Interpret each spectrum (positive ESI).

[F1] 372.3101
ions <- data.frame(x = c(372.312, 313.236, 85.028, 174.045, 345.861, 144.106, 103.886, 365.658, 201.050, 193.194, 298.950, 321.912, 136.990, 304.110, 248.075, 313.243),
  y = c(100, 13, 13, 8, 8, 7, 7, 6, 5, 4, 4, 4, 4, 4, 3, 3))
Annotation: Ion formula probably C21H42NO4+. Retention 15.2 min. Collision energy 15.

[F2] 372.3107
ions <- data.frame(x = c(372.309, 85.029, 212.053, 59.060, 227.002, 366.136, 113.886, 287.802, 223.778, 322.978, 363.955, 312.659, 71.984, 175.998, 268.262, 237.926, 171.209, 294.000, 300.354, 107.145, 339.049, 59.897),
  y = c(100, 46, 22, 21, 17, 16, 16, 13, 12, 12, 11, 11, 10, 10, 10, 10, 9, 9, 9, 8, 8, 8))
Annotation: No confident formula. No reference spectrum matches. Retention 15.3 min. Collision energy 15.

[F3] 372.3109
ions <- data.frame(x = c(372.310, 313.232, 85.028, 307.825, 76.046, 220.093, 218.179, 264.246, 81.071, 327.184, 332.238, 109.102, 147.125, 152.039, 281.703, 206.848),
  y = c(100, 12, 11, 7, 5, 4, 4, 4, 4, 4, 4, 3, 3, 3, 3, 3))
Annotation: No confident formula. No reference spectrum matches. Retention 15.5 min. Collision energy 15.

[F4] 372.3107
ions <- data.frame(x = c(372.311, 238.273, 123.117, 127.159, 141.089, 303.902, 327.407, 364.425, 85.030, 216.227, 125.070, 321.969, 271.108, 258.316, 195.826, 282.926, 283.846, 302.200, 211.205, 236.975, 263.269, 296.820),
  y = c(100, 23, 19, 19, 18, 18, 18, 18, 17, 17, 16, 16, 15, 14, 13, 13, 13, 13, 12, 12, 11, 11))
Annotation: Composition C21H42NO4+; not identified further. A better scan would help confirm this. Retention 15.7 min. Collision energy 15.

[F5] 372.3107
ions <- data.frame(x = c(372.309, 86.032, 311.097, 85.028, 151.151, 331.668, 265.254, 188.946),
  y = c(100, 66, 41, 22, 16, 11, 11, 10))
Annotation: Composition C21H42NO4+; not identified further. A better scan would help confirm this. Some main peaks are unassigned, so the spectrum may be mixed. Retention 15.7 min. Collision energy 15.

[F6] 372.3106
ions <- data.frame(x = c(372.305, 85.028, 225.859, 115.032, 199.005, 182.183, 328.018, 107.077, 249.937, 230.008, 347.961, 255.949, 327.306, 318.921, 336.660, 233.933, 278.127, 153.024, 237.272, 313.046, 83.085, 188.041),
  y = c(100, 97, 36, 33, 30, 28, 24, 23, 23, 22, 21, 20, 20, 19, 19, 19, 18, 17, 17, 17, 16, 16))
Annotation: Composition C21H42NO4+; not identified further. A better scan would help confirm this. Some main peaks are unassigned, so the spectrum may be mixed. Retention 15.8 min. Collision energy 15.

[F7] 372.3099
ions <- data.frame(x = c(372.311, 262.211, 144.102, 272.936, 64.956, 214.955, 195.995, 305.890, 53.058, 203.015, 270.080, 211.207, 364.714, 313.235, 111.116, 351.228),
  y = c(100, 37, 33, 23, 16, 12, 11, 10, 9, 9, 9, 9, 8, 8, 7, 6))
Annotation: Composition C21H42NO4+; not identified further. A better scan would help confirm this. Retention 16.0 min. Collision energy 15.

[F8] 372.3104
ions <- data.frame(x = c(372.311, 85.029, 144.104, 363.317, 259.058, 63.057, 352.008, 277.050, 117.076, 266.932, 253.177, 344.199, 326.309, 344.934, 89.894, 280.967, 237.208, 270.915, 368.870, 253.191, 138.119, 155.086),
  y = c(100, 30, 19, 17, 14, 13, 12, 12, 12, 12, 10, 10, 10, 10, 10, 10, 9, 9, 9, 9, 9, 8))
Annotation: Composition C21H42NO4+; not identified further. A better scan would help confirm this. Retention 16.2 min. Collision energy 15.

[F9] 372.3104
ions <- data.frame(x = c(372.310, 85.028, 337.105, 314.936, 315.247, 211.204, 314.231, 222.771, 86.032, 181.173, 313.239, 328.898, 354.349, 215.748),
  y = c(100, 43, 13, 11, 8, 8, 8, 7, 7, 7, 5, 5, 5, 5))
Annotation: Composition C21H42NO4+; not identified further. Retention 16.2 min. Collision energy 15.

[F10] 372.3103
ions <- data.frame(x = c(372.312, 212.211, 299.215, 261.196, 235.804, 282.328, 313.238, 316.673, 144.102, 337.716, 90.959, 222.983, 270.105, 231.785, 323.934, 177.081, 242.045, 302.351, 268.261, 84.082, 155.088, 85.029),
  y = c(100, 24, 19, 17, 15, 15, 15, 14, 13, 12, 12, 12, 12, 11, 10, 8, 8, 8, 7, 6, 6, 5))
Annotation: Composition C21H42NO4+; not identified further. A better scan would help confirm this. Retention 16.3 min. Collision energy 15.

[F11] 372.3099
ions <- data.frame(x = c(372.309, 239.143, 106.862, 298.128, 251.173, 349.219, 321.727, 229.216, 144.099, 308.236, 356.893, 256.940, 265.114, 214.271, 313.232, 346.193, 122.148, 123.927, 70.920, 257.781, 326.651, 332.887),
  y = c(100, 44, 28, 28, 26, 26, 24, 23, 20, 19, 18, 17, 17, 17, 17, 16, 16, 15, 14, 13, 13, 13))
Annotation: Ion formula probably C21H42NO4+. The call may need more than this one scan. Some main peaks are unassigned, so the spectrum may be mixed. Retention 16.7 min. Collision energy 15.

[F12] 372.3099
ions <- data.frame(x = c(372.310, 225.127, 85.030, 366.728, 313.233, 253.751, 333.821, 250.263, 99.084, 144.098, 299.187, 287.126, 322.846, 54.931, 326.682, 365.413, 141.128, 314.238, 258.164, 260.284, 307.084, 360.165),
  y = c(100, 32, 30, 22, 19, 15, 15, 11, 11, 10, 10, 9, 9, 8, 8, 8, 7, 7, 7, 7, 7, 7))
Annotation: Ion formula probably C21H42NO4+. The call may need more than this one scan. Retention 16.7 min. Collision energy 15.

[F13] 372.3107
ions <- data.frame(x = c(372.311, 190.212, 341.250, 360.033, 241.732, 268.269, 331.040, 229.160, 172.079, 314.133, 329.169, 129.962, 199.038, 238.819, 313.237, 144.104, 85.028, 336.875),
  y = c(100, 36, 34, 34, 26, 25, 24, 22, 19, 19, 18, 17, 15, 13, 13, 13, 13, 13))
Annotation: Ion formula probably C21H42NO4+. The call may need more than this one scan. Some main peaks are unassigned, so the spectrum may be mixed. Retention 17.7 min. Collision energy 15.

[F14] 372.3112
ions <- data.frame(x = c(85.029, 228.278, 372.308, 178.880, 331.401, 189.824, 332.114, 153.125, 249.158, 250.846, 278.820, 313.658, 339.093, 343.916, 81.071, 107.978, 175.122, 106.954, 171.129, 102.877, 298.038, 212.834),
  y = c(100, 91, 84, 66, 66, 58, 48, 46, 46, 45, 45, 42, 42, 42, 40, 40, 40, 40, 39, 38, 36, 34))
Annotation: No confident formula. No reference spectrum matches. Retention 18.4 min. Collision energy 15.

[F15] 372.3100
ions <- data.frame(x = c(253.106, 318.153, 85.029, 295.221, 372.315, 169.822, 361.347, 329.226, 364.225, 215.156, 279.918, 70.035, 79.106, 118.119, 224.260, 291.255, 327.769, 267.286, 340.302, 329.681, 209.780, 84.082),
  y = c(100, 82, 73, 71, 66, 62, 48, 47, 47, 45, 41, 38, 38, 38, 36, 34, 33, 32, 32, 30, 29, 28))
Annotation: No confident formula. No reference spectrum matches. Retention 18.5 min. Collision energy 15.

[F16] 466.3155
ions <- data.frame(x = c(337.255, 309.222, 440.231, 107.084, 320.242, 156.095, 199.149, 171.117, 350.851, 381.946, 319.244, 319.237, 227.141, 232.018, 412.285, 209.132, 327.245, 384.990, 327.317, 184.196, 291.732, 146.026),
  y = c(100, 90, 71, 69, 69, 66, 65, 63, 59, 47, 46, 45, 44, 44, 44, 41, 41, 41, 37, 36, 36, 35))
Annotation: Ion formula probably C26H44NO6+. Some main peaks are unassigned, so the spectrum may be mixed. Retention 23.4 min. Collision energy 15.

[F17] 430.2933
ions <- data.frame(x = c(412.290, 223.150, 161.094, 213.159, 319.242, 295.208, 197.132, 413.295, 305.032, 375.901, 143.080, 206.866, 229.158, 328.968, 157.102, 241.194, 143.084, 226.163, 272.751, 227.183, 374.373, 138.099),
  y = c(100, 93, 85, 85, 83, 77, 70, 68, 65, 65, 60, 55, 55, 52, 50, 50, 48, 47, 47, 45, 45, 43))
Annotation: Ion formula probably C26H40NO4+. The call may need more than this one scan. Some main peaks are unassigned, so the spectrum may be mixed. Retention 23.5 min. Collision energy 15.

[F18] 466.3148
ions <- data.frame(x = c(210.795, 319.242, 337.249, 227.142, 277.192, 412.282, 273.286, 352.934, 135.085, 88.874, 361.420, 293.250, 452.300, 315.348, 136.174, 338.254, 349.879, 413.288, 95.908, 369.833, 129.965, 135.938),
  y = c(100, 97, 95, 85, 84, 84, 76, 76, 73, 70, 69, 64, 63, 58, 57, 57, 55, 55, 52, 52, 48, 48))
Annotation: Ion formula probably C26H44NO6+. A better scan would help confirm this. Some main peaks are unassigned, so the spectrum may be mixed. Retention 23.6 min. Collision energy 15.

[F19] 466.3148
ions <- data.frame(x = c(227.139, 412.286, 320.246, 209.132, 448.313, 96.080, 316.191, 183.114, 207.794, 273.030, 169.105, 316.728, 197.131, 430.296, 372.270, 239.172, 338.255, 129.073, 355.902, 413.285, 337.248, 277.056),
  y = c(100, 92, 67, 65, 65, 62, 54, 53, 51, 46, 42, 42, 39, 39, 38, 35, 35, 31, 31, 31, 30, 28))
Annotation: Ion formula probably C26H44NO6+. Some main peaks are unassigned, so the spectrum may be mixed. Retention 23.6 min. Collision energy 15.

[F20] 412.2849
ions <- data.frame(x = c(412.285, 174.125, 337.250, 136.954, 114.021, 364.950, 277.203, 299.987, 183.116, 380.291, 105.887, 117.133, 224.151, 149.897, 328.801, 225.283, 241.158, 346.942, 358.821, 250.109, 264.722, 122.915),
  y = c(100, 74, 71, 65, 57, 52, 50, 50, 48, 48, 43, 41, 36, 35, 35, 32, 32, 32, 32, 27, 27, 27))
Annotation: Neutral losses: C2H5NO2 to 337.250. No confident formula. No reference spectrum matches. Retention 23.7 min. Collision energy 15.

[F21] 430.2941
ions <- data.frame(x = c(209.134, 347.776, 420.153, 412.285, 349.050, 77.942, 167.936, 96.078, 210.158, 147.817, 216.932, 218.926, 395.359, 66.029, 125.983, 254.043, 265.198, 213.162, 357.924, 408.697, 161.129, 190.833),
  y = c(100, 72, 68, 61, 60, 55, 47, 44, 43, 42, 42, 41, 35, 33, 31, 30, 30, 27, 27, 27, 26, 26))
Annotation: Ion formula probably C26H40NO4+. A better scan would help confirm this. Some main peaks are unassigned, so the spectrum may be mixed. Retention 23.7 min. Collision energy 15.

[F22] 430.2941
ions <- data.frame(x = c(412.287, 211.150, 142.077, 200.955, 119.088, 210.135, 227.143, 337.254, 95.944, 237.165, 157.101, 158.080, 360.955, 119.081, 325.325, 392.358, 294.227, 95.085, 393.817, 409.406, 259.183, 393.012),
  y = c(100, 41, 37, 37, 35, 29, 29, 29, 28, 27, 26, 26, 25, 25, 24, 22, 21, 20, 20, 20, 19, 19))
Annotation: Ion formula probably C26H40NO4+. A better scan would help confirm this. Some main peaks are unassigned, so the spectrum may be mixed. Retention 23.7 min. Collision energy 15.

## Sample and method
Mass spectrometer: Waters SYNAPT G2-S
